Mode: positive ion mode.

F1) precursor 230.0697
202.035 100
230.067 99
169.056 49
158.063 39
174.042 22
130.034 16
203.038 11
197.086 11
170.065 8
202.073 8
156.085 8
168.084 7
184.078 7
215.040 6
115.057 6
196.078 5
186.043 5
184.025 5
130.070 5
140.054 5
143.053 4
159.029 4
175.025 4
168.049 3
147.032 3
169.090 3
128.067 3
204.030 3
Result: Ranked ion formulas (unconfirmed): C10H16NOS2+, score 0.16. Elutes at 338 s.

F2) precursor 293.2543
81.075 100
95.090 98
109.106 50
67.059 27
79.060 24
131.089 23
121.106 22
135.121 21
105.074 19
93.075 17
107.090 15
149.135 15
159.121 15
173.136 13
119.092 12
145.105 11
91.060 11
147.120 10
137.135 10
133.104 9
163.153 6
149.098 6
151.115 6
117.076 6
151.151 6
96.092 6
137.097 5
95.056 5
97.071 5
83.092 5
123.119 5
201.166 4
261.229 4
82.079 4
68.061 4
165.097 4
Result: Unknown. Elutes at 353 s.

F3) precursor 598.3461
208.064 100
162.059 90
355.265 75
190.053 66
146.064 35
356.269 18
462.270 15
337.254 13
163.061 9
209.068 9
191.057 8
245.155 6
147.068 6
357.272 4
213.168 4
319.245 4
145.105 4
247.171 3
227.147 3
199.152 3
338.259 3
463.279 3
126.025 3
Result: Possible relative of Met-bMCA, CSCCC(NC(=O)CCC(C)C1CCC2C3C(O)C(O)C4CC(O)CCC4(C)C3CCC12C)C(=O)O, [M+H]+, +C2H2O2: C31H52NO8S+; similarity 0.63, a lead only. Elutes at 357 s.

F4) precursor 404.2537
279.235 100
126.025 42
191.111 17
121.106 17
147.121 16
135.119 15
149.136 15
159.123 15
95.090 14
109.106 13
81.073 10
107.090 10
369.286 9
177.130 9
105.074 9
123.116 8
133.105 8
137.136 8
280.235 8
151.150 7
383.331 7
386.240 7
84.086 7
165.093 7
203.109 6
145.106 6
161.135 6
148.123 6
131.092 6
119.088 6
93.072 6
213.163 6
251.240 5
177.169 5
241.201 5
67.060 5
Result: By mass alone: 151.150 C11H19+, 93.072 C7H9+. Elutes at 360 s.

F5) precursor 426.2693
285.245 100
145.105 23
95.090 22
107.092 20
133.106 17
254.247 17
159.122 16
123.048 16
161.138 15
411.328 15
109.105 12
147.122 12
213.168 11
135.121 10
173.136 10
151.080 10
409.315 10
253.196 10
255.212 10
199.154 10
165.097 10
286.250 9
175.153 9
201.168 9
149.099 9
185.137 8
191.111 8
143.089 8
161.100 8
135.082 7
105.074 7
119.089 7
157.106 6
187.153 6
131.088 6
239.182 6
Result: Best ion formula, uncertain: C26H36NO4+. This scan alone may not settle the call. Much of the strong signal is not assigned to this ion. Elutes at 362 s.

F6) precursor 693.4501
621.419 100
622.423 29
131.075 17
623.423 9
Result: Likely formula C33H66O13 ([M+Na]+, ion C33H66NaO13+). This ion alone may not settle the call. Confidence 0.71. Elutes at 365 s.
Peak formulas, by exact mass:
- 621.419: C30H62NaO11+ loss of C3H4O2

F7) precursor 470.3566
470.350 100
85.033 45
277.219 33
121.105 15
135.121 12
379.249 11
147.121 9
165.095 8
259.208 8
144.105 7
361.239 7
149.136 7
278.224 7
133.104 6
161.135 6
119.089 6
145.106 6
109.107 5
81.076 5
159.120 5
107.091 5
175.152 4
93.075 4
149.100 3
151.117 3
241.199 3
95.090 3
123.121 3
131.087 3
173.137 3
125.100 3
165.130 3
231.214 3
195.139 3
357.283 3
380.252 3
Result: By mass alone: 165.130 C11H17O+, 131.087 C10H11+. Elutes at 371 s.

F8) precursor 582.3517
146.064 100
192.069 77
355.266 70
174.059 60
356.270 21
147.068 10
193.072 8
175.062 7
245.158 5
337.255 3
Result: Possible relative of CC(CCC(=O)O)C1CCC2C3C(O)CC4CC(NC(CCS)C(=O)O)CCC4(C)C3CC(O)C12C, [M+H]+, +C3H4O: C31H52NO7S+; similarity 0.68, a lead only. Elutes at 377 s.

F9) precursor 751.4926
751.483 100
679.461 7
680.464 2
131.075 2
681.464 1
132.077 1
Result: Best ion formula, uncertain: C36H72NaO14+. This ion alone may not settle the call. Confidence 0.67. Elutes at 381 s.

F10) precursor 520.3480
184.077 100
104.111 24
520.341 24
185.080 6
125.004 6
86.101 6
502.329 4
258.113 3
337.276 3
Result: Likely formula C26H50NO7P ([M+H]+, ion C26H51NO7P+). Likely class: Glycerophospholipids. Confidence 0.98. Elutes at 386 s.
Peak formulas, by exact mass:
- 520.341: C26H51NO7P+ (precursor)
- 184.077: C12H10NO+

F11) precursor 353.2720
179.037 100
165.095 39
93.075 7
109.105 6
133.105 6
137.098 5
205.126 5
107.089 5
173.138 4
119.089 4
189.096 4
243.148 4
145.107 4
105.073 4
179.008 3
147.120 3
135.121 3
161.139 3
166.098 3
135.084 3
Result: Best ion formula, uncertain: C21H37O4+. This scan alone may not settle the call. Much of the strong signal is not assigned to this ion. Elutes at 386 s.

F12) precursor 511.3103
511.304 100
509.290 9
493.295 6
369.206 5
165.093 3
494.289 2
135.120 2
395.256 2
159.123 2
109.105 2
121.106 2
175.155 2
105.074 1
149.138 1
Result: Best ion formula, uncertain: C29H44NaO6+. This scan alone may not settle the call. Elutes at 390 s.

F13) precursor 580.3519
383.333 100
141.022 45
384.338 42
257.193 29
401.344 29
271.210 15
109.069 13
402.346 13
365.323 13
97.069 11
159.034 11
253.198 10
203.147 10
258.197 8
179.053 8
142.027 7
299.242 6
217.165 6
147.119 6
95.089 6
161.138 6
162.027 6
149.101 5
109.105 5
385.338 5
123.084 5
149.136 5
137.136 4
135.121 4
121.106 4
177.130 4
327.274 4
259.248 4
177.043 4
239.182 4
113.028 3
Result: Ranked ion formulas (unconfirmed): C28H54NO9S+, score 0.15. Elutes at 391 s.

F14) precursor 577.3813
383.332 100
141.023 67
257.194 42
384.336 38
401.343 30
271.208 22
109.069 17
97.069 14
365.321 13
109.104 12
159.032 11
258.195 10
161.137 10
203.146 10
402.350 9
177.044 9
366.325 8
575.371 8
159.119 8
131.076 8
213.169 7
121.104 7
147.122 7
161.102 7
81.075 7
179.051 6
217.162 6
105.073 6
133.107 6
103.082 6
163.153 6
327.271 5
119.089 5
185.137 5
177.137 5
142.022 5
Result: Best ion formula, uncertain: C33H53O8+. This scan alone may not settle the call. Confidence 0.73. Elutes at 394 s.
Peak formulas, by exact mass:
- 401.343: C27H45O2+
- 383.332: C27H43O+
- 365.321: C27H41+
- 327.271: C23H35O+
- 271.208: C19H27O+
- 257.194: C18H25O+
- 203.146: C14H19O+
- 179.051: C13H7O+
- 159.119: C12H15+

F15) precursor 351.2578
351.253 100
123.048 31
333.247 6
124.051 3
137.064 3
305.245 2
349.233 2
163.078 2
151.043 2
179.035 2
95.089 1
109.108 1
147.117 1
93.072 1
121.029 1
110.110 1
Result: Ranked ion formulas (unconfirmed): C18H39O4S+, score 0.36. Precursor loses H2O to 333.247. Elutes at 397 s.

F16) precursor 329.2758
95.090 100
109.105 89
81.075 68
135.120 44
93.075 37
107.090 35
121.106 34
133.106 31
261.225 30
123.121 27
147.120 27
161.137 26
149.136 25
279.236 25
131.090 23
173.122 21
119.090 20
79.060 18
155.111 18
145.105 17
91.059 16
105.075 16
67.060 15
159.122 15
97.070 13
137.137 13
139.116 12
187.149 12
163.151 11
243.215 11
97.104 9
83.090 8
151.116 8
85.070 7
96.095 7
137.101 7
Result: Unassigned. Elutes at 397 s.

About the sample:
Organism: Mus musculus
Acquired on: impact
Time: day 7 post-infection
Extract: 50% methanol
Health: Chagas disease (infected)
Material: feces
Latitude and longitude as deposited: 32.84 N, 117.26 W
Treatment: Trypanosoma cruzi infection (CL+Luc)
Infection phase: post
Method: LC-MS C18 positive ESI, maXis Impact
